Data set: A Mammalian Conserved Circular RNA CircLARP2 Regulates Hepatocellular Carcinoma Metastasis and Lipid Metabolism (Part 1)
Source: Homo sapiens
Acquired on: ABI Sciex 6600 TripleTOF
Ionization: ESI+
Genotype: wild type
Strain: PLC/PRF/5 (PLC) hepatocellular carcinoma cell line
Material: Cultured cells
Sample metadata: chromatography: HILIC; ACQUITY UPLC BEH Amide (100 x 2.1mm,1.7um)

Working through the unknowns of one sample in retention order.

{"spectrumId": "F1", "parentMz": 1044.9871, "chargeState": "1+", "rtS": 1130, "energy": 25, "mz": [745.7048, 717.6738, 631.5645, 689.6422, 659.5956, 633.5800, 661.6111, 95.0858, 771.7202, 715.6583, 81.0703, 97.1014, 109.1013, 83.0859], "abundance": [100, 59, 52, 32, 30, 28, 28, 21, 18, 17, 16, 16, 15, 14], "assignment": ["", "C47H89O4+", "C41H75O4+", "", "C43H79O4+", "C41H77O4+", "", "C7H11+", "", "C47H87O4+", "C6H9+", "C7H13+", "C8H13+", "C6H11+"]}
Assignment: Composition C67H130NO6+; not identified further. Class: Glycerolipids.

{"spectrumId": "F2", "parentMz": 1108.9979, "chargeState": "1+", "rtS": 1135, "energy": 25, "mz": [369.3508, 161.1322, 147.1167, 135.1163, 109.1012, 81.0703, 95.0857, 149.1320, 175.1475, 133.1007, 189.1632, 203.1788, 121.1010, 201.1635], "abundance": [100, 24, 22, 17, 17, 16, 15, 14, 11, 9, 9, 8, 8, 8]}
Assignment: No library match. No confident formula. Small ions: 161.1322 C12H17+, 147.1167 C11H15+, 121.1010 C9H13+, 109.1012 C8H13+, 95.0857 C7H11+, 81.0703 C6H9+.

{"spectrumId": "F3", "parentMz": 1075.0338, "chargeState": "1+", "rtS": 1148, "energy": 25, "mz": [689.6429, 661.6115, 801.7672, 663.6270, 691.6584, 775.7521, 95.0858, 97.1014, 83.0859, 109.1013, 81.0703, 85.1015, 717.6756, 123.1170], "abundance": [100, 47, 47, 42, 30, 28, 18, 14, 12, 12, 10, 9, 9, 8], "assignment": ["C45H85O4+", "C43H81O4+", "", "C43H83O4+", "C45H87O4+", "C51H99O4+", "C7H11+", "C7H13+", "C6H11+", "C8H13+", "C6H9+", "C6H13+", "C47H89O4+", "C9H15+"]}
Assignment: Ion formula probably C69H136NO6+.
